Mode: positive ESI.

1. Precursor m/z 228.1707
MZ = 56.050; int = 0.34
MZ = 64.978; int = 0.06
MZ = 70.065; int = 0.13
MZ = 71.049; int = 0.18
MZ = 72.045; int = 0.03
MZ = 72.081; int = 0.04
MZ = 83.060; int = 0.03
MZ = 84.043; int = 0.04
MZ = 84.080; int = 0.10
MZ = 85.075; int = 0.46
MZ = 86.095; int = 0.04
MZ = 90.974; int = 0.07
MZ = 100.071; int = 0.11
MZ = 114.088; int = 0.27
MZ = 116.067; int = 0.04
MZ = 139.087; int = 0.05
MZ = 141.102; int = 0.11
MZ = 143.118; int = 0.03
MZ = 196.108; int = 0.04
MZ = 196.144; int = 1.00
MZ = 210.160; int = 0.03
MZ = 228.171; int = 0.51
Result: Ion C11H22N3O2+, likely [M+H]+ of C11H21N3O2; structure open. Confidence 0.80. It comes off at 4.5 min.
Peak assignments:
  56.050: C3H6N+
  70.065: C4H8N+
  71.049: C4H7O+
  72.081: C4H10N+
  84.080: C5H10N+
  85.075: C4H9N2+
  139.087: C7H11N2O+ loss of C4H11NO
  141.102: C7H13N2O+ loss of C4H9NO
  196.144: C10H18N3O+ loss of CH4O
  228.171: precursor

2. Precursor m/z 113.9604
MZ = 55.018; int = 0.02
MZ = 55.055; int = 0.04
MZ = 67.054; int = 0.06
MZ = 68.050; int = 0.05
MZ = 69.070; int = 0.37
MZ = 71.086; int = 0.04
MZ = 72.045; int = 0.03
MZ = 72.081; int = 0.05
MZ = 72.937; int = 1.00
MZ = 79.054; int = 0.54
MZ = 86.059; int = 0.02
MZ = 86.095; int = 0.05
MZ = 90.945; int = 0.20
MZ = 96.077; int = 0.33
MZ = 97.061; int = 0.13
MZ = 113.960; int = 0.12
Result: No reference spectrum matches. No confident formula. It comes off at 4.6 min.

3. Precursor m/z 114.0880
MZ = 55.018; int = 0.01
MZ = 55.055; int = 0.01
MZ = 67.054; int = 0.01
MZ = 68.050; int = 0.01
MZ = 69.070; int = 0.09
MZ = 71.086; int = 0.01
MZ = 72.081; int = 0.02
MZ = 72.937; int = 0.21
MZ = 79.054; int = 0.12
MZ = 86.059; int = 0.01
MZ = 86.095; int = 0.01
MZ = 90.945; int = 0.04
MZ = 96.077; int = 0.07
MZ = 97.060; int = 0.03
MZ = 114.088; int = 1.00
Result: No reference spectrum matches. No confident formula. Losses from the precursor: NH3 to 97.060, H2O to 96.077. It comes off at 4.8 min.

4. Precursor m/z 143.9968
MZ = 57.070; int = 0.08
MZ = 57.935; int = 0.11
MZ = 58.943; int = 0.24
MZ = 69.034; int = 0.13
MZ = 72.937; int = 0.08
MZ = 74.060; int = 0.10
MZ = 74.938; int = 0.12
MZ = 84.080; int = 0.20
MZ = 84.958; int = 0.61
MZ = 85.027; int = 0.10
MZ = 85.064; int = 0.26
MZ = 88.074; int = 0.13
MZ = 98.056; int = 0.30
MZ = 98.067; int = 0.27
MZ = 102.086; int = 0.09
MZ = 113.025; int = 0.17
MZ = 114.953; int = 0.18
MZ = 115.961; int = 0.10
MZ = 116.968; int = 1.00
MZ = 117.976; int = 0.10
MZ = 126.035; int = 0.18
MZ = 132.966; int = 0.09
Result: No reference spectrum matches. No confident formula. Fragments with one fitting formula: 69.034 C4H5O+. It comes off at 4.8 min.

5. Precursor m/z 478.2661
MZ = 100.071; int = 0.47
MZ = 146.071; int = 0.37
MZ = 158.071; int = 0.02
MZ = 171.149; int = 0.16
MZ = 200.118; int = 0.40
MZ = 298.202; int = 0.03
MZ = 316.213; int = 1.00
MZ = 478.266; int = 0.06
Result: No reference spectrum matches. No confident formula. Losses from the precursor: C6H10O5 to 316.213. Fragments with one fitting formula: 171.149 C9H19N2O+, 146.071 C8H8N3+. It comes off at 4.8 min.

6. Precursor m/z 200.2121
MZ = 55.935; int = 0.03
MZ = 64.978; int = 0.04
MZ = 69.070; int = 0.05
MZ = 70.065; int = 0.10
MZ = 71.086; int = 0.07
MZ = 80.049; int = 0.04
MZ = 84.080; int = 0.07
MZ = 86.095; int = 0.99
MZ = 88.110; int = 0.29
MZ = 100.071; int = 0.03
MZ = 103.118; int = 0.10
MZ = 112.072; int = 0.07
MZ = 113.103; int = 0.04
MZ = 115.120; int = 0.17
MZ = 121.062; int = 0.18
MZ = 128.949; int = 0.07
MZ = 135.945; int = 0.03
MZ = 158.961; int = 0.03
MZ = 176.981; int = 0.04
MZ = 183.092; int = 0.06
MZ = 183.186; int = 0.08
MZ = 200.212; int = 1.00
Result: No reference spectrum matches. No confident formula. Fragments with one fitting formula: 71.086 C5H11+, 70.065 C4H8N+. It comes off at 4.8 min.

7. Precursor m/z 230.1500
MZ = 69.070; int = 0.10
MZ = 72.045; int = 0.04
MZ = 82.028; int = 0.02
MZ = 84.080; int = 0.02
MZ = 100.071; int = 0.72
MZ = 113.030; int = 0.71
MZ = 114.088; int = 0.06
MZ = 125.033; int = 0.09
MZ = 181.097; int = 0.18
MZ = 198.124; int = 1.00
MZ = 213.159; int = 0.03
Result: Tentative composition C10H20N3O3+. Another ion of the same compound would help confirm this. It comes off at 4.9 min.

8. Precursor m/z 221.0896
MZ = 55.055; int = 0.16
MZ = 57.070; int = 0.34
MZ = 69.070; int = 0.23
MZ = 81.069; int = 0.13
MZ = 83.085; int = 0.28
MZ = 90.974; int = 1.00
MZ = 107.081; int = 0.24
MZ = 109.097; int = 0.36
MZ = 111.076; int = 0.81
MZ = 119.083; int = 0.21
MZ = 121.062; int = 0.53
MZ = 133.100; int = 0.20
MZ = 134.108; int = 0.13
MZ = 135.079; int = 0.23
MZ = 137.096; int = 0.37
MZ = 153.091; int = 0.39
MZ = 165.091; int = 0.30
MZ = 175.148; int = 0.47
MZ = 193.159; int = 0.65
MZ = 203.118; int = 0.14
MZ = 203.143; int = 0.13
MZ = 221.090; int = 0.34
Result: Tentative composition C9H14N2NaO3+. Another ion of the same compound would help confirm this. It comes off at 5.1 min.

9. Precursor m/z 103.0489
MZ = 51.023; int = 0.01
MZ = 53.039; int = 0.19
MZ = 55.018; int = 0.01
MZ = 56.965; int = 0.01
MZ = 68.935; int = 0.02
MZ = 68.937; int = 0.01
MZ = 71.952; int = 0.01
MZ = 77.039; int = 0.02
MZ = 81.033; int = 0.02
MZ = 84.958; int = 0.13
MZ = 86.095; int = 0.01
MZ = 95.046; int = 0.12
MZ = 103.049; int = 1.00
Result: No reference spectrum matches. No confident formula. It comes off at 5.1 min.

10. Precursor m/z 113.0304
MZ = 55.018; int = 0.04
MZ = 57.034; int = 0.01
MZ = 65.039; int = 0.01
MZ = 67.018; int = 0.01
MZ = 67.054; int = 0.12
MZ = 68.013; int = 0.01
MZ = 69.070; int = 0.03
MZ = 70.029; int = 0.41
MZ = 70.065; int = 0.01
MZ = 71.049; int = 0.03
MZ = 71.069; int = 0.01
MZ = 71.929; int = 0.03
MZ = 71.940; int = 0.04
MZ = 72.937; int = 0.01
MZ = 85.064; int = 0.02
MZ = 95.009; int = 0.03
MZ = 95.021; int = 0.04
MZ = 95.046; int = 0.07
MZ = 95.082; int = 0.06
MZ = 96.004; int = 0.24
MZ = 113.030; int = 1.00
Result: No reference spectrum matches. No confident formula. Losses from the precursor: NH3 to 96.004, H2O to 95.021. Fragments with one fitting formula: 67.054 C5H7+. It comes off at 5.2 min.

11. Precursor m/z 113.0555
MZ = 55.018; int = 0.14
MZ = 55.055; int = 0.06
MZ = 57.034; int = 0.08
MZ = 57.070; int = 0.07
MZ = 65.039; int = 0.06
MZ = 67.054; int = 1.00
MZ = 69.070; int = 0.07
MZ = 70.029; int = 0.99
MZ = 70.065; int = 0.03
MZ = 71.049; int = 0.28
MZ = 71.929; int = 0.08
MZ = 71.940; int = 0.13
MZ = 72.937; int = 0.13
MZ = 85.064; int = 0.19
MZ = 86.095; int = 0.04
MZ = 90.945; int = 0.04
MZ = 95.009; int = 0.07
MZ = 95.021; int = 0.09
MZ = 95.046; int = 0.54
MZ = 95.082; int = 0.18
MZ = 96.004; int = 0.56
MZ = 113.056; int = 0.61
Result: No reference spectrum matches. No confident formula. Losses from the precursor: H2O to 95.046. It comes off at 5.2 min.

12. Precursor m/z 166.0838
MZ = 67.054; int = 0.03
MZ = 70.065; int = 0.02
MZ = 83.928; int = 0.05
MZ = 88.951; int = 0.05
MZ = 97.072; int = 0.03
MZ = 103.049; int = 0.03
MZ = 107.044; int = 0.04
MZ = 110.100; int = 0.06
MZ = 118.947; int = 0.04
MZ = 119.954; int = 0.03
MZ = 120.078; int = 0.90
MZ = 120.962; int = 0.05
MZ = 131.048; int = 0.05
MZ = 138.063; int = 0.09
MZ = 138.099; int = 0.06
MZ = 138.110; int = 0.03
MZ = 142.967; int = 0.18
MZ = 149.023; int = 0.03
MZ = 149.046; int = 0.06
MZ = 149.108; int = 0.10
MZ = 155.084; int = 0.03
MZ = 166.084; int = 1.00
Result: Tentative composition C7H13NNaO2+. This scan alone may not settle the call. Confidence 0.72. It comes off at 5.3 min.
Peak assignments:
  120.078: C6H11NNa+ loss of CH2O2
  166.084: precursor

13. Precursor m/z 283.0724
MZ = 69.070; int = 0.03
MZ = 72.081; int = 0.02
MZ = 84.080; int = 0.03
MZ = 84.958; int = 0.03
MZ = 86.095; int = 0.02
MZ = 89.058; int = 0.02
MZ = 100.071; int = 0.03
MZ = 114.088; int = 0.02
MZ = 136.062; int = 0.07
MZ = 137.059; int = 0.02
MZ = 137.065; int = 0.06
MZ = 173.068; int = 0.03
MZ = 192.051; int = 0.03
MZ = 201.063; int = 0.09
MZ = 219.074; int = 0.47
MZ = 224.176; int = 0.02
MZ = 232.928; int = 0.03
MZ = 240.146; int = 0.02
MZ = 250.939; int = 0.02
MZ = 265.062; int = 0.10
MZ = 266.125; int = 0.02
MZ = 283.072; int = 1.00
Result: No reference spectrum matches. No confident formula. Losses from the precursor: H2O to 265.062. Fragments with one fitting formula: 69.070 C5H9+. It comes off at 5.3 min.

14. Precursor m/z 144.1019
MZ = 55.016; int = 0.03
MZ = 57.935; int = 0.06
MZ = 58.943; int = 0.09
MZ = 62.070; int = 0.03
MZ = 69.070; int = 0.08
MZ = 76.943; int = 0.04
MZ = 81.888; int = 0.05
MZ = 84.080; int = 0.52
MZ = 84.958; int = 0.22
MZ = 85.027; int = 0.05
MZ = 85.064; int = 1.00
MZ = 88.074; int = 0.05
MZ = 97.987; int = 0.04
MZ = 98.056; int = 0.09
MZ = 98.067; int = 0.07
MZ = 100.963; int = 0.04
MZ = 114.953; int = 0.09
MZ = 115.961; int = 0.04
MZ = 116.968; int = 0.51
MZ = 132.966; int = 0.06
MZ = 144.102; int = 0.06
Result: Composition C7H14NO2+; not identified further. This scan alone may not settle the call. Confidence 0.98. It comes off at 5.3 min.
Peak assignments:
  69.070: C5H9+ loss of C2H5NO2
  84.080: C5H10N+ loss of C2H4O2
  85.027: C4H5O2+ loss of C3H9N
  85.064: C5H9O+ loss of C2H5NO
  144.102: precursor

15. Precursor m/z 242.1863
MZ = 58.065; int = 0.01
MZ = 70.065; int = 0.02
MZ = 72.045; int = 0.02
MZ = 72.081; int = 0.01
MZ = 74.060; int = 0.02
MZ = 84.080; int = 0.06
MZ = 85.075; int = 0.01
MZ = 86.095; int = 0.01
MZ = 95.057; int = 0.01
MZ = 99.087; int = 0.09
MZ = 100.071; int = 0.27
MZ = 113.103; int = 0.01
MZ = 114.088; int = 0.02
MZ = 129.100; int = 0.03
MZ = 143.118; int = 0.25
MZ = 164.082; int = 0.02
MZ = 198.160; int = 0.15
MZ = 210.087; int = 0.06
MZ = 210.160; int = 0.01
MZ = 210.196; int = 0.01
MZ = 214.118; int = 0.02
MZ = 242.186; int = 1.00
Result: Tentative composition C12H24N3O2+. Another ion of the same compound would help confirm this. Confidence 0.53. It comes off at 5.3 min.
Peak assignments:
  58.065: C3H8N+
  70.065: C4H8N+
  72.045: C3H6NO+
  74.060: C3H8NO+
  84.080: C5H10N+
  85.075: C4H9N2+
  143.118: C7H15N2O+ loss of C5H9NO
  198.160: C10H20N3O+ loss of C2H4O
  210.160: C11H20N3O+ loss of CH4O
  242.186: precursor

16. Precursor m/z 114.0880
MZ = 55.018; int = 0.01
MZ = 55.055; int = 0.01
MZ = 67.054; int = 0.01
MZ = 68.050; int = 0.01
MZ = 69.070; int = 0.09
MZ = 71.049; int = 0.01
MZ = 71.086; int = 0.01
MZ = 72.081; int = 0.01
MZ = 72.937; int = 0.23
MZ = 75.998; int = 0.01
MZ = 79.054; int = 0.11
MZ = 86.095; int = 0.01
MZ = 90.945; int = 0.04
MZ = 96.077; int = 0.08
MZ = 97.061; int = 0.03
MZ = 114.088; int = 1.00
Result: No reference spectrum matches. No confident formula. Losses from the precursor: NH3 to 97.061, H2O to 96.077. It comes off at 5.6 min.

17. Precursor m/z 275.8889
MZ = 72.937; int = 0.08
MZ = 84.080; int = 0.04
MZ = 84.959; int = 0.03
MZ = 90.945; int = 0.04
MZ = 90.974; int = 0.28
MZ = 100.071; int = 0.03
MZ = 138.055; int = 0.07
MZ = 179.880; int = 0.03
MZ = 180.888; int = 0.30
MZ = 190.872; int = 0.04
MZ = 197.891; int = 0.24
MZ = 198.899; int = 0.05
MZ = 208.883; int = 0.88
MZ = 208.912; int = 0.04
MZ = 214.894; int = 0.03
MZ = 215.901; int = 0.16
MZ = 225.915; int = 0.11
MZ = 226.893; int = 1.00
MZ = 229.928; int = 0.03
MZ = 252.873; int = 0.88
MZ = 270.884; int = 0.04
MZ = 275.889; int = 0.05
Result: Likely inorganic or metal-containing ion. Confidence 0.80. It comes off at 5.6 min.

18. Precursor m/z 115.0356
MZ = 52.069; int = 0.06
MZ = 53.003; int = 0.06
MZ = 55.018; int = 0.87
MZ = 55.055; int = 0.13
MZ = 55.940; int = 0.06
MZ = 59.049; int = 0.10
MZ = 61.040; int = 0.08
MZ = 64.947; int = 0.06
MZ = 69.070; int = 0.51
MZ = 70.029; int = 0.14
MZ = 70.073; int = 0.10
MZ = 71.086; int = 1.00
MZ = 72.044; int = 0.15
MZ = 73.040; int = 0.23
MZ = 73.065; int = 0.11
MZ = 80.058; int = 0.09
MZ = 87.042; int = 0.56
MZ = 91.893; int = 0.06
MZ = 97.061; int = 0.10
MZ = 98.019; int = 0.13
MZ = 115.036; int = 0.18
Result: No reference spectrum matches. No confident formula. It comes off at 5.6 min.

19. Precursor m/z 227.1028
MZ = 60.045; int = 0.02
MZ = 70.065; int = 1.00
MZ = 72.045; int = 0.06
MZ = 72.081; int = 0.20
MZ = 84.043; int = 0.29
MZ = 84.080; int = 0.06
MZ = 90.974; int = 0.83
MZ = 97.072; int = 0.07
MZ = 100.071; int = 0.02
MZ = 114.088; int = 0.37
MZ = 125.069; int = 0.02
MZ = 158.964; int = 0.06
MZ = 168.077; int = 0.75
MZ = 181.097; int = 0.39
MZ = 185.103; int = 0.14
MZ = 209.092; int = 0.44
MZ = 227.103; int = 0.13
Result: [M+H]+ of C10H14N2O4; a weak lead is Cyclo(Pro-Glu), O=C(O)CCC1NC(=O)C2CCCN2C1=O or something close to it. Class: Carboxylic acids and derivatives. Confidence 0.50. It comes off at 6.0 min.
Possible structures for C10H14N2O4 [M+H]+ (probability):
  Cyclo(Pro-Glu), O=C(O)CCC1NC(=O)C2CCCN2C1=O, p=0.39
  other, p=0.61
Peak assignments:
  70.065: C4H8N+
  72.045: C3H6NO+
  72.081: C4H10N+
  84.043: C4H6NO+
  84.080: C5H10N+
  168.077: C9H12O3+•
  181.097: C9H13N2O2+ loss of CH2O2
  209.092: C10H13N2O3+ loss of H2O
  227.103: precursor

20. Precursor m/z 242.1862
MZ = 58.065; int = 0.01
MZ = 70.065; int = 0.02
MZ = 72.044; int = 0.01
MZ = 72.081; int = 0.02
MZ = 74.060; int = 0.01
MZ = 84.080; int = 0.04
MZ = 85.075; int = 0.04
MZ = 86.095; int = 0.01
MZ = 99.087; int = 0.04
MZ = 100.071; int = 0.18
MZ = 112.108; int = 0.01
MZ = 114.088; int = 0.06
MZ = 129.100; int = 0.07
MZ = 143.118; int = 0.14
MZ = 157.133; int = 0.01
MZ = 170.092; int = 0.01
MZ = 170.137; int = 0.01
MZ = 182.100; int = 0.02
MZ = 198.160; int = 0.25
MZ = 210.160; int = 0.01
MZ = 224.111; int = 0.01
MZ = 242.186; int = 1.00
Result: Tentative composition C12H24N3O2+. Another ion of the same compound would help confirm this. Confidence 0.60. It comes off at 6.0 min.
Peak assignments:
  70.065: C4H8N+
  72.044: C3H6NO+
  72.081: C4H10N+
  84.080: C5H10N+
  85.075: C4H9N2+
  86.095: C5H12N+
  143.118: C7H15N2O+ loss of C5H9NO
  198.160: C10H20N3O+ loss of C2H4O
  242.186: precursor

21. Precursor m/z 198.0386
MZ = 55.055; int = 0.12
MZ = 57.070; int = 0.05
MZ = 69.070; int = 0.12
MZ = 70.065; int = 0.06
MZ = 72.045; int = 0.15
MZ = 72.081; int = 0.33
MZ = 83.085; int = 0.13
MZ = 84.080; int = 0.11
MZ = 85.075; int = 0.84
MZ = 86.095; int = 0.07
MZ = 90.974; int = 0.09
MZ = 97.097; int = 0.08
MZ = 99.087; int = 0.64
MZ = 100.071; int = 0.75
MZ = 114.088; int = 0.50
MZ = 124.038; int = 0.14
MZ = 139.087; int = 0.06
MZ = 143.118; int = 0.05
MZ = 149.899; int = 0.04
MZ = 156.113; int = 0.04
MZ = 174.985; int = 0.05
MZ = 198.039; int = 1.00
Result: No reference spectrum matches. No confident formula. Losses from the precursor: C2H2O3 to 124.038. Fragments with one fitting formula: 72.045 C3H6NO+, 70.065 C4H8N+. It comes off at 6.0 min.

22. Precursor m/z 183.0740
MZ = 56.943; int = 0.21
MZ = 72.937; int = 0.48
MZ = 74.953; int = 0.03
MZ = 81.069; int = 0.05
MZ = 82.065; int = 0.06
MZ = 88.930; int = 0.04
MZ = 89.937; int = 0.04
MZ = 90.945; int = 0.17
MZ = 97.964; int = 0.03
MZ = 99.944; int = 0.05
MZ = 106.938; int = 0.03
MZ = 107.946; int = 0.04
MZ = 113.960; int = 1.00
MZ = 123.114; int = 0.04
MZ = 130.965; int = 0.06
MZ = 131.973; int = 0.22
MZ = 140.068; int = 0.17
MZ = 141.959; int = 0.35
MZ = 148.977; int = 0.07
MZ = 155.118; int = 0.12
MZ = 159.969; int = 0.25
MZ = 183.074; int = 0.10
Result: Likely inorganic or metal-containing ion. Confidence 0.80. It comes off at 6.0 min.

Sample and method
Species: Caenorhabditis elegans
MS platform: Q Exactive HF
Study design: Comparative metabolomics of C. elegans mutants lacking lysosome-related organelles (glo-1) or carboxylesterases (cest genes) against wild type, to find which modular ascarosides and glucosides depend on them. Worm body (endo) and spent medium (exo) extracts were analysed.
Sample metadata: genotype: cest-33 mutant; method: positive ion mode; material: spent medium (exo-metabolome)
Project: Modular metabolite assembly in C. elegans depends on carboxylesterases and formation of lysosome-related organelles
